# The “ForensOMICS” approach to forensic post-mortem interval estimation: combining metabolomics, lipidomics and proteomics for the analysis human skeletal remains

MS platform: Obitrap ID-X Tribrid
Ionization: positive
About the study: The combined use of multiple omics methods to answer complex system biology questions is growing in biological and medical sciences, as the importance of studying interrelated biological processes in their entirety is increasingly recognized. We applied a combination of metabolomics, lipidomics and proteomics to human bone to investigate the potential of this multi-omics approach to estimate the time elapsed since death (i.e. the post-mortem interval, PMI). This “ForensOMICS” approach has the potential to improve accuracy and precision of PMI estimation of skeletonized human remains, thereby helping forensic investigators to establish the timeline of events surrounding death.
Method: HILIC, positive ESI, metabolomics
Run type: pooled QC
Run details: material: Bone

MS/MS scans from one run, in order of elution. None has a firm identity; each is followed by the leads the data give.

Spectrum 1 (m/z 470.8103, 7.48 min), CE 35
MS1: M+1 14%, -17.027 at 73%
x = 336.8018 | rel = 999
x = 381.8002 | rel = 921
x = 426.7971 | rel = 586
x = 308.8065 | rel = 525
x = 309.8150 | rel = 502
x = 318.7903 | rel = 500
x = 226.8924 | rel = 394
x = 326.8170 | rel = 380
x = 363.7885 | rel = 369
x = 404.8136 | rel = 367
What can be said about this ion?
Likely inorganic or metal-containing ion.

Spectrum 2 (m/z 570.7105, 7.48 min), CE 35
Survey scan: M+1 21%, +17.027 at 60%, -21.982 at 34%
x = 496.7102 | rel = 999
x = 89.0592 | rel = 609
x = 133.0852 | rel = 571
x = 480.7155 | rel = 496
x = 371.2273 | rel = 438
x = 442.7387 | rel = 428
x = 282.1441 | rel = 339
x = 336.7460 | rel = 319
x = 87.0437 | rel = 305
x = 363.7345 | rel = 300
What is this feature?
Likely inorganic or metal-containing ion. This scan alone may not settle the call.

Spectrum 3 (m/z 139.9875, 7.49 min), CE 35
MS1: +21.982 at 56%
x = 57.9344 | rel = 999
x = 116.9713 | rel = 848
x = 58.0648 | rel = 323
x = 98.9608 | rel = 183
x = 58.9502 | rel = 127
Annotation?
Likely inorganic or metal-containing ion. This scan alone may not settle the call.

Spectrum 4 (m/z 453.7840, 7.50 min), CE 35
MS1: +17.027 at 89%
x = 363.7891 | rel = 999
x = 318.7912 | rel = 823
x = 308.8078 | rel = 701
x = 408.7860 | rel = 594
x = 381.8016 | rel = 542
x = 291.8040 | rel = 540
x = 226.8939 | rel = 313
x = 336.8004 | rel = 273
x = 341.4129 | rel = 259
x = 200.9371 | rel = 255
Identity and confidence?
Likely inorganic or metal-containing ion.

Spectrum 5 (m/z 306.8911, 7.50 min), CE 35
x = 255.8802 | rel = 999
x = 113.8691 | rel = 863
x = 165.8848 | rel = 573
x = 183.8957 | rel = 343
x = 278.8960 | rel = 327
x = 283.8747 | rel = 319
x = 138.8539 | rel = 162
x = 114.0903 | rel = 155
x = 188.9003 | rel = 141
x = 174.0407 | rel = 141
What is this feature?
Likely inorganic or metal-containing ion.

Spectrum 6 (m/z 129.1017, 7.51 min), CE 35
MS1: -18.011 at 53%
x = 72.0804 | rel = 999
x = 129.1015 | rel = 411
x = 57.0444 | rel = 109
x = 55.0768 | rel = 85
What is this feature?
Likely formula C6H12N2O ([M+H]+, ion C6H13N2O+).
Fragment ions: 129.1015 C6H13N2O+ (precursor); 72.0804 C4H10N+ (loss of C2H3NO); 57.0444 C2H5N2+ (loss of C4H8O)
Possible structures for C6H12N2O [M+H]+ (probability): 2-amino-1-pyrrolidin-1-ylethanone, NCC(=O)N1CCCC1 (0.14); not listed (0.86)

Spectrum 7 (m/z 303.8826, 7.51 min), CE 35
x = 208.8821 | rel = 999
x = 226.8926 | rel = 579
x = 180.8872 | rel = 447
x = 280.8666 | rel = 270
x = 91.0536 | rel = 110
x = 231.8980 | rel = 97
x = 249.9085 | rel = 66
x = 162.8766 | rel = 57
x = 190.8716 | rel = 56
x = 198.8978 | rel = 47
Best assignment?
Likely inorganic or metal-containing ion.

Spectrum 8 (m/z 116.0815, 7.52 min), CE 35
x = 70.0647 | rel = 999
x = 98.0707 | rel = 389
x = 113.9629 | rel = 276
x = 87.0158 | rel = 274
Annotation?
Likely formula C4H9N3O ([M+H]+, ion C4H10N3O+). The spectrum may be mixed.

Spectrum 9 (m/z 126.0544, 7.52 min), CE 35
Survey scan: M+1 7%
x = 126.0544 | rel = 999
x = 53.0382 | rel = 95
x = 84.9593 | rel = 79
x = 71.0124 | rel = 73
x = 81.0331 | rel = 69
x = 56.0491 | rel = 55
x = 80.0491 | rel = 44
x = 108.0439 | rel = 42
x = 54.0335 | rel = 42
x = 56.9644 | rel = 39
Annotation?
Likely formula C6H7NO2 ([M+H]+, ion C6H8NO2+).
Fragment ions: 126.0544 C6H8NO2+ (precursor); 108.0439 C6H6NO+ (loss of H2O); 81.0331 C5H5O+ (loss of CH3NO); 80.0491 C5H6N+ (loss of CH2O2); 71.0124 C3H3O2+ (loss of C3H5N); 56.0491 C3H6N+ (loss of C3H2O2); 54.0335 C3H4N+ (loss of C3H4O2); 53.0382 C4H5+ (loss of C2H3NO2)
Possible structures for C6H7NO2 [M+H]+ (probability): 7-methyl-4H-1,4-oxazepin-5-one, CC1=CC(=O)NC=CO1 (0.09); 2-methyl-4H-1,4-oxazepin-5-one, CC1=CNC(=O)C=CO1 (0.06); Cc1occc(=O)c1N (in silico) (0.04); 2-methyl-1,4-oxazepin-6-ol, CC1=CN=CC(O)=CO1 (0.03); Cc1c(N)occc1=O (in silico) (0.03); not listed (0.75)

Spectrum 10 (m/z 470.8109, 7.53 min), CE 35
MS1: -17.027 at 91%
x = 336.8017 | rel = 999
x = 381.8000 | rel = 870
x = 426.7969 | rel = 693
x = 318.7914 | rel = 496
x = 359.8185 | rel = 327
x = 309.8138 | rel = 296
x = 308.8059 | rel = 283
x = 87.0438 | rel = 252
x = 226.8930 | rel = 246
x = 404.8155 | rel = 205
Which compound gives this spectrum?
Likely inorganic or metal-containing ion.

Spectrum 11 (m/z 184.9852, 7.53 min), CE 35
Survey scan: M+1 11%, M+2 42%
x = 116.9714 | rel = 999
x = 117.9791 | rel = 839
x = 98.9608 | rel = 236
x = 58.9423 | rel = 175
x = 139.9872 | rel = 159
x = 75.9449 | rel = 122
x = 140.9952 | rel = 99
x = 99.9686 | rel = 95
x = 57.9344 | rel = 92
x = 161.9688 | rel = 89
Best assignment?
Likely inorganic or metal-containing ion.

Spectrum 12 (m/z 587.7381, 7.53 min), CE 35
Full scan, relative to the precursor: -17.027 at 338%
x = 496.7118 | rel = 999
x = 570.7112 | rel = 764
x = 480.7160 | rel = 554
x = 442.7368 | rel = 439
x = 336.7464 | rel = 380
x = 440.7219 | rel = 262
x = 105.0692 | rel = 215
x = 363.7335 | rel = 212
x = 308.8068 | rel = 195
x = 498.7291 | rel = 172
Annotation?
Likely inorganic or metal-containing ion.

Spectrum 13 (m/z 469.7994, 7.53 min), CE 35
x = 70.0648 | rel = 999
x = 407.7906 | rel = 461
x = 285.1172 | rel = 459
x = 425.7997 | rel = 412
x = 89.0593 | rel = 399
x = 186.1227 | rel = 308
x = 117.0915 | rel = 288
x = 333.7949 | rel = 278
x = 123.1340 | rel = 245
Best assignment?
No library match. No formula scored well. The spectrum may be mixed.

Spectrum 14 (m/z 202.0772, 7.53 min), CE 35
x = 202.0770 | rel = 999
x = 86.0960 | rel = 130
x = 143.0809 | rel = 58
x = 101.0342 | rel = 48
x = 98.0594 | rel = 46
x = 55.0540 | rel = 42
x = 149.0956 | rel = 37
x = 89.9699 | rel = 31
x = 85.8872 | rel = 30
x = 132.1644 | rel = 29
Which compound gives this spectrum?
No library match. No formula scored well. The spectrum may be mixed.

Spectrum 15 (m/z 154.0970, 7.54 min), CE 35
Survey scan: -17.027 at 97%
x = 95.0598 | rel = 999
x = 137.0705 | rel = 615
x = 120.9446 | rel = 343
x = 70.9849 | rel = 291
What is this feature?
Likely formula C7H11N3O ([M+H]+, ion C7H12N3O+).
Fragment ions: 137.0705 C7H9N2O+ (loss of NH3); 95.0598 C5H7N2+ (loss of C2H5NO)
Possible structures for C7H11N3O [M+H]+ (probability): 1-[4-(2-aminoethyl)imidazol-1-yl]ethanone, CC(=O)n1cnc(CCN)c1 (0.26); 3-(1H-imidazol-5-yl)butanamide, CC(CC(N)=O)c1cnc[nH]1 (0.04); N-Acetylhistamine, CC(=O)NCCc1c[nH]cn1 (0.03); NCCN(C=O)c1cc[nH]c1 (in silico) (0.03); not listed (0.64)

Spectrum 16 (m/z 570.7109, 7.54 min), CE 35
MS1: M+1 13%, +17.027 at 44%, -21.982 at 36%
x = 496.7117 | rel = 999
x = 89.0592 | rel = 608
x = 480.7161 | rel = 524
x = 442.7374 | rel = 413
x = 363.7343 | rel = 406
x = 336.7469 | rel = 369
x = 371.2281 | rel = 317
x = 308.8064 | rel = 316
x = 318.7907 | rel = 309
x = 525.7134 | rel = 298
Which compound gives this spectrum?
Likely inorganic or metal-containing ion.

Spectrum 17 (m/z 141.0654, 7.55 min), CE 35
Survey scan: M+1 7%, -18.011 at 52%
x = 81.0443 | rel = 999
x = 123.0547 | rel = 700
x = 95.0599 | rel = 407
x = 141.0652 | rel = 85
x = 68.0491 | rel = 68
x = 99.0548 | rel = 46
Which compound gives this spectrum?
Tentatively imidazole propionate, O=C(O)CCc1c[nH]cn1 (C6H8N2O2, [M+H]+).
Fragment ions: 141.0652 C6H9N2O2+ (precursor); 123.0547 C6H7N2O+ (loss of H2O); 99.0548 C4H7N2O+ (loss of C2H2O); 95.0599 C5H7N2+ (loss of CH2O2); 81.0443 C4H5N2+ (loss of C2H4O2); 68.0491 C4H6N+ (loss of C2H3NO2)
Possible structures for C6H8N2O2 [M+H]+ (probability): imidazole propionate, O=C(O)CCc1c[nH]cn1 (0.53); 2-(1,2-dihydropyrazin-2-yl)acetic acid, O=C(O)CC1C=NC=CN1 (0.05); not listed (0.42)

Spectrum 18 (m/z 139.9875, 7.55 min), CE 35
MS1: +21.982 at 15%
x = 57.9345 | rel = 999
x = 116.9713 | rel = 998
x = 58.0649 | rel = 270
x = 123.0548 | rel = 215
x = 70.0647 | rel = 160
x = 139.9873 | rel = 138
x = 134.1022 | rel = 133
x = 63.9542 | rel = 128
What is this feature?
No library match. No formula scored well.

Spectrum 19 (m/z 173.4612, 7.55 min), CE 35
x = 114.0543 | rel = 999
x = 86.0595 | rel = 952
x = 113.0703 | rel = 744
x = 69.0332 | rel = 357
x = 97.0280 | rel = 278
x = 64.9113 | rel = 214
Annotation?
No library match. No formula scored well. The spectrum may be mixed.

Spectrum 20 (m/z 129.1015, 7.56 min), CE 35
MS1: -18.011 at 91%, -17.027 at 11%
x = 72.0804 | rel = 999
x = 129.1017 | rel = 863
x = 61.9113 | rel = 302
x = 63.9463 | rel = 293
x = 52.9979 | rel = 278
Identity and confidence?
Likely formula C6H12N2O ([M+H]+, ion C6H13N2O+). This scan alone may not settle the call.
Fragment ions: 129.1017 C6H13N2O+ (precursor); 72.0804 C4H10N+ (loss of C2H3NO)
Possible structures for C6H12N2O [M+H]+ (probability): 2-amino-1-pyrrolidin-1-ylethanone, NCC(=O)N1CCCC1 (0.12); not listed (0.88)

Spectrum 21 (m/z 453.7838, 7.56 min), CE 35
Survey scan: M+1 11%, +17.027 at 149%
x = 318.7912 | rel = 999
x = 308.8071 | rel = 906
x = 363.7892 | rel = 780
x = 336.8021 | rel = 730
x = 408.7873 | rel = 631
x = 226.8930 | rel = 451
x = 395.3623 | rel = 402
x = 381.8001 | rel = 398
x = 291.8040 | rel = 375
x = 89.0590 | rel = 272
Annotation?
Likely inorganic or metal-containing ion.

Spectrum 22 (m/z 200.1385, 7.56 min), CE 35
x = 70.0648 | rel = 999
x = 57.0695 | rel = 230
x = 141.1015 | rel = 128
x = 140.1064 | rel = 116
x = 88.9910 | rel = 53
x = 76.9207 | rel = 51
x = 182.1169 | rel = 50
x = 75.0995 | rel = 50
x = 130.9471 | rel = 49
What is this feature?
Likely formula C9H17N3O2 ([M+H]+, ion C9H18N3O2+). The spectrum may be mixed.
Fragment ions: 141.1015 C7H13N2O+ (loss of C2H5NO); 140.1064 C8H14NO+ (loss of CH4N2O); 70.0648 C4H8N+ (loss of C5H10N2O2); 57.0695 C4H9+ (loss of C5H9N3O2)

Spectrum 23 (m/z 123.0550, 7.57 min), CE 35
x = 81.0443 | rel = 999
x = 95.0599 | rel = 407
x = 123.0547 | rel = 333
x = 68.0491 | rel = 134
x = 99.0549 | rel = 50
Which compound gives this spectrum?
Likely imidazole propionate, O=C(O)CCc1c[nH]cn1 (C6H8N2O2, [M+H-H2O]+). Class: Azoles.
Fragment ions: 123.0547 C6H7N2O+ (precursor); 95.0599 C5H7N2+ (loss of CO); 81.0443 C4H5N2+ (loss of C2H2O); 68.0491 C4H6N+ (loss of C2HNO)
Possible structures for C6H8N2O2 [M+H-H2O]+ (probability): imidazole propionate, O=C(O)CCc1c[nH]cn1 (0.81); not listed (0.19)

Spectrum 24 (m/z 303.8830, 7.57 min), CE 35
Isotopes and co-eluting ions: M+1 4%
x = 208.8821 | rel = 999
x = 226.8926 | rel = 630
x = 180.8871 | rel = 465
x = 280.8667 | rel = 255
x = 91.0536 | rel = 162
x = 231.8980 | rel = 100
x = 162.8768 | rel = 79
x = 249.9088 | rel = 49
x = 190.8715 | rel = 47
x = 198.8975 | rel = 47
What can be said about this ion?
Likely inorganic or metal-containing ion.

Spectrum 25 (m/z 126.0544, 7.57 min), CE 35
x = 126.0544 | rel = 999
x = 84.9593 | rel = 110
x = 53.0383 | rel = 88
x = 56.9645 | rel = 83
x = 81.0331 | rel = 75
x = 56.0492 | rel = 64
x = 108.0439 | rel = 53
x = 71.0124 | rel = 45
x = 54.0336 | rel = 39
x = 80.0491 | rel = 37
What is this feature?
Likely formula C6H7NO2 ([M+H]+, ion C6H8NO2+).
Fragment ions: 126.0544 C6H8NO2+ (precursor); 108.0439 C6H6NO+ (loss of H2O); 81.0331 C5H5O+ (loss of CH3NO); 80.0491 C5H6N+ (loss of CH2O2); 71.0124 C3H3O2+ (loss of C3H5N); 56.0492 C3H6N+ (loss of C3H2O2); 54.0336 C3H4N+ (loss of C3H4O2); 53.0383 C4H5+ (loss of C2H3NO2)
Possible structures for C6H7NO2 [M+H]+ (probability): 7-methyl-4H-1,4-oxazepin-5-one, CC1=CC(=O)NC=CO1 (0.09); 2-methyl-4H-1,4-oxazepin-5-one, CC1=CNC(=O)C=CO1 (0.06); Cc1occc(=O)c1N (in silico) (0.04); 2-methyl-1,4-oxazepin-6-ol, CC1=CN=CC(O)=CO1 (0.03); Cc1c(N)occc1=O (in silico) (0.03); not listed (0.75)

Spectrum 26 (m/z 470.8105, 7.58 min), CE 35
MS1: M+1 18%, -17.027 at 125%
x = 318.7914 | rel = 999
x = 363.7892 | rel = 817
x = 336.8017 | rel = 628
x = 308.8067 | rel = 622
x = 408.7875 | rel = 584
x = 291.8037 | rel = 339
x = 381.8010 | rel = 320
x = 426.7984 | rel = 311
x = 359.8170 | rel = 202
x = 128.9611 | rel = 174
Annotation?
Likely inorganic or metal-containing ion.

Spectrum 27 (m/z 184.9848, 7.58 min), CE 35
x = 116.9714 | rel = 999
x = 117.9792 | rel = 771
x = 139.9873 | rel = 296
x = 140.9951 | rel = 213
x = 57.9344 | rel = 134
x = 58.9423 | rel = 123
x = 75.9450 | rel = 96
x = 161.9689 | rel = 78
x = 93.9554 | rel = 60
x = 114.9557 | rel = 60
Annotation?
Likely inorganic or metal-containing ion.

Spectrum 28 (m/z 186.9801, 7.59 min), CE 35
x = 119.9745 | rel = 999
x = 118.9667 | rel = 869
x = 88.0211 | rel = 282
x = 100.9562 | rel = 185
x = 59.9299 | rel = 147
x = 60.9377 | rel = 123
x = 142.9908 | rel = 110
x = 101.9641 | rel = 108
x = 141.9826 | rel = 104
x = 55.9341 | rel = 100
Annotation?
Likely inorganic or metal-containing ion. The spectrum may be mixed.

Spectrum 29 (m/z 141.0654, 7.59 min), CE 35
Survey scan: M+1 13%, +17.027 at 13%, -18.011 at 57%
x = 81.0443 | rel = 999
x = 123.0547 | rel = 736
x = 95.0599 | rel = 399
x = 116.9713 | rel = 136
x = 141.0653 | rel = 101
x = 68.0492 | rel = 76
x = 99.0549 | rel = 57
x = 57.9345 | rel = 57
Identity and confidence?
Tentatively imidazole propionate, O=C(O)CCc1c[nH]cn1 (C6H8N2O2, [M+H]+). Class: Azoles.
Fragment ions: 141.0653 C6H9N2O2+ (precursor); 123.0547 C6H7N2O+ (loss of H2O); 99.0549 C4H7N2O+ (loss of C2H2O); 95.0599 C5H7N2+ (loss of CH2O2); 81.0443 C4H5N2+ (loss of C2H4O2); 68.0492 C4H6N+ (loss of C2H3NO2)
Possible structures for C6H8N2O2 [M+H]+ (probability): imidazole propionate, O=C(O)CCc1c[nH]cn1 (0.52); 2-(1,2-dihydropyrazin-2-yl)acetic acid, O=C(O)CC1C=NC=CN1 (0.05); not listed (0.43)

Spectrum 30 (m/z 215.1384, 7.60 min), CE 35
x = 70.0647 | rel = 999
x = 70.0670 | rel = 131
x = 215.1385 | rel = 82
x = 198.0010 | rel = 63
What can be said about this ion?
Likely formula C10H18N2O3 ([M+H]+, ion C10H19N2O3+).
Fragment ions: 215.1385 C10H19N2O3+ (precursor); 70.0647 C4H8N+ (loss of C6H11NO3)
Possible structures for C10H18N2O3 [M+H]+ (probability): H-Pro-Val-OH, CC(C)C(NC(=O)C1CCCN1)C(=O)O (0.14); not listed (0.86)

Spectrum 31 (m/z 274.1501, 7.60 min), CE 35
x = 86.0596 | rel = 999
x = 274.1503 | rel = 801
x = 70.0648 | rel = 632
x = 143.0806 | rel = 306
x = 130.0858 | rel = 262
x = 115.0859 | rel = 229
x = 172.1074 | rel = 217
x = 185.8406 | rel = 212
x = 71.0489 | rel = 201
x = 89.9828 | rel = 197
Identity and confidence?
Ion formula probably C10H20N5O4+.
Fragment ions: 274.1503 C10H20N5O4+ (precursor); 172.1074 C7H14N3O2+ (loss of C3H6N2O2); 143.0806 C6H11N2O2+ (loss of C4H9N3O2); 130.0858 C6H12NO2+ (loss of C4H8N4O2); 115.0859 C5H11N2O+ (loss of C5H9N3O3); 86.0596 C4H8NO+ (loss of C6H12N4O3); 71.0489 C4H7O+; 70.0648 C4H8N+

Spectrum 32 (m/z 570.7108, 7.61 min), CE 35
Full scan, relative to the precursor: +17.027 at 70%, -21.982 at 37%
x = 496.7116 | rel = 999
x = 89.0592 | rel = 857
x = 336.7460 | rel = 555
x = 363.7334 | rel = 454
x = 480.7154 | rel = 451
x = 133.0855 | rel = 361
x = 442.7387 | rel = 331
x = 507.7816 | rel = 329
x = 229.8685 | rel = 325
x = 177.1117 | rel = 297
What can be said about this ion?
Likely inorganic or metal-containing ion. This scan alone may not settle the call.

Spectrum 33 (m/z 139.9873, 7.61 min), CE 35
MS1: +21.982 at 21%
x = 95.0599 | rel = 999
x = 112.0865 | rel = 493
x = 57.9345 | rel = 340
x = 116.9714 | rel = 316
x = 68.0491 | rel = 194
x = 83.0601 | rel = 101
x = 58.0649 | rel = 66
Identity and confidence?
Likely inorganic or metal-containing ion. This scan alone may not settle the call.

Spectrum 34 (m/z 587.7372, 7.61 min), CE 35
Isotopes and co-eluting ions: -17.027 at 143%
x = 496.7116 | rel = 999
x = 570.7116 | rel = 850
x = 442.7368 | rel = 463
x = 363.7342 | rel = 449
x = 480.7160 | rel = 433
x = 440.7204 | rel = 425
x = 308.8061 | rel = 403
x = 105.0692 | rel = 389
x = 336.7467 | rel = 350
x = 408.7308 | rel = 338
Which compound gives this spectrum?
Likely inorganic or metal-containing ion.
